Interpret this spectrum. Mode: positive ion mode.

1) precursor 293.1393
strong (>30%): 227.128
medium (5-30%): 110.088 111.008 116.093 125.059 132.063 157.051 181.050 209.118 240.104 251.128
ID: Unassigned. tR 30.5 min.

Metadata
Sample origin: Streptomyces coelicolor
Mass spectrometer: Diones UltiMate 3000
Preparation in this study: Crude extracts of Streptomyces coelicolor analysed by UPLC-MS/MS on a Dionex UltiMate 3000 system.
Project: Streptomyces data August 2019
MassIVE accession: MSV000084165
